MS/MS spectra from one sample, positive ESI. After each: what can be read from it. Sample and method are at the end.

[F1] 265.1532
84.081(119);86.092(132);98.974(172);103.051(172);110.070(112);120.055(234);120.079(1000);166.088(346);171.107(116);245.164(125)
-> Likely formula C14H20N2O3 ([M+H]+, ion C14H21N2O3+). This scan alone may not settle the call. (p = 0.78). Eluted at 113 s.
Assigned peaks: 120.079 C8H10N+; 103.051 C3H7N2O2+; 84.081 C5H10N+

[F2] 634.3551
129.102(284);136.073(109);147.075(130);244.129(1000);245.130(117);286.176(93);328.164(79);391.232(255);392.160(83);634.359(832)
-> Likely formula C30H47N7O8 ([M+H]+, ion C30H48N7O8+). Class: Carboxylic acids and derivatives. This scan alone may not settle the call. (p = 0.89). Eluted at 117 s.
Assigned peaks: 634.359 precursor; 129.102 C6H13N2O+
Ranked candidates for C30H47N7O8 [M+H]+: CC(C)C(NC(=O)C(CCCCN)NC(=O)C(N)Cc1ccc(O)cc1)C(=O)N1CCCC1C(=O)NC(CCC(N)=O)C(=O)O (in silico) (0.17); CC(C)C(NC(=O)C(Cc1ccc(O)cc1)NC(=O)C(N)CCCCN)C(=O)N1CCCC1C(=O)NC(CCC(N)=O)C(=O)O (in silico) (0.03); something else (0.80)

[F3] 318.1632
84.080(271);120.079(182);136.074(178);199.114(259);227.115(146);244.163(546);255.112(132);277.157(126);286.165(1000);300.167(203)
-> Precursor loses C2H2O3 to 244.163. Small ions: 84.080 C5H10N+. Often a marker: 84.080 (lysine or pipecolate immonium); isomers are possible. Eluted at 120 s.

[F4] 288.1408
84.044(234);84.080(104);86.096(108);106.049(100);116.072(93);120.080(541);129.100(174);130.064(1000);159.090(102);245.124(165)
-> Small ions: 106.049 C3H8NO3+, 86.096 C5H12N+, 84.080 C5H10N+. Eluted at 128 s.

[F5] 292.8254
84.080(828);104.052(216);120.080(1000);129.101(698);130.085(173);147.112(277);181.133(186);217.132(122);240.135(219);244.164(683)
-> Small ions: 84.080 C5H10N+. Often a marker: 84.080 (lysine or pipecolate immonium); isomers are possible. Eluted at 138 s.

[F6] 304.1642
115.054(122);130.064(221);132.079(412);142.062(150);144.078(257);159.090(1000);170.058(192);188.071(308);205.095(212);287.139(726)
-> [M+H]+ of C16H21N3O3; a weak lead is tryptophylvaline, CC(C)C(NC(=O)C(N)Cc1c[nH]c2ccccc12)C(=O)O or something close to it. Class: Carboxylic acids and derivatives. (p = 0.56). Eluted at 138 s.
Assigned peaks: 287.139 C16H19N2O3+; 205.095 C11H13N2O2+; 188.071 C11H10NO2+; 159.090 C10H11N2+; 132.079 C9H10N+; 130.064 C9H8N+; 115.054 C9H7+
Ranked candidates for C16H21N3O3 [M+H]+: tryptophylvaline, CC(C)C(NC(=O)C(N)Cc1c[nH]c2ccccc12)C(=O)O (0.56); Val-trp, CC(C)C(N)C(=O)NC(Cc1c[nH]c2ccccc12)C(=O)O (0.11); something else (0.33)

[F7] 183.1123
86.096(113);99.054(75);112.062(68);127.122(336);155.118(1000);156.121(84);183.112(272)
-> Likely formula C9H14N2O2 ([M+H]+, ion C9H15N2O2+). (p = 0.76). Eluted at 141 s.
Assigned peaks: 183.112 precursor; 155.118 C8H15N2O+; 127.122 C7H15N2+; 99.054 C4H7N2O+; 86.096 C5H12N+
Ranked candidates for C9H14N2O2 [M+H]+: Cyclo(dehydroala-Leu), C=C1NC(=O)C(CC(C)C)NC1=O (0.25); Brevibactin B, CC=C1NC(=O)C(C(C)C)NC1=O (0.04); something else (0.71)

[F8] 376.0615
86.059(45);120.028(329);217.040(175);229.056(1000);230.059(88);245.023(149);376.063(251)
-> Ranked ion formulas (unconfirmed): C16H14N3O6S+ (96% of fragment height); C19H15NNaO4S+ (97% of fragment height). Eluted at 156 s.

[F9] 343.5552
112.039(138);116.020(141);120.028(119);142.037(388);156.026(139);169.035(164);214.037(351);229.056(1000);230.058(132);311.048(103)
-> Small ions: 112.039 C5H6NO2+. Eluted at 156 s.

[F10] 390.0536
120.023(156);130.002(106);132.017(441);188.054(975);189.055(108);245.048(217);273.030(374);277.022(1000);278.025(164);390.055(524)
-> No confident match or formula. Eluted at 180 s.

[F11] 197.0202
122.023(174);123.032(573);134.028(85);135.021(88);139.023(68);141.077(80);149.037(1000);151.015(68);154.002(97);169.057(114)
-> Probably not a sample metabolite as such: calcium adduct ion, CaC4H10N2O3Na+. (p = 0.59). Eluted at 185 s.

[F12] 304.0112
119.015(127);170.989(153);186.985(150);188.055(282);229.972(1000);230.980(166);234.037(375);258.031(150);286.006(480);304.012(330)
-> Not annotated. Eluted at 186 s.

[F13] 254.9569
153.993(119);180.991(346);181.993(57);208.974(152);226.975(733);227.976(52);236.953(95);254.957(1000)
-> Likely inorganic or metal-containing ion. (p = 0.80). Eluted at 190 s.

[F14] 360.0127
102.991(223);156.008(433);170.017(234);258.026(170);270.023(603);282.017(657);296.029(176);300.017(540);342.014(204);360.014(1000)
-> Ranked ion formulas (unconfirmed): C11H10N3O9S+ (84% of fragment height). Eluted at 193 s.

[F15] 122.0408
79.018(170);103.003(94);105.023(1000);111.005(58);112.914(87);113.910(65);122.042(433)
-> Not annotated. Eluted at 210 s.

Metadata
Instrument: maXis 4G
Study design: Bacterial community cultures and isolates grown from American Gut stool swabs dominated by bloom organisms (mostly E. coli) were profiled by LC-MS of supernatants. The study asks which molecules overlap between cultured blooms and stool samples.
Run details: run type: blank
Data set: AMG Bloom Attack
MassIVE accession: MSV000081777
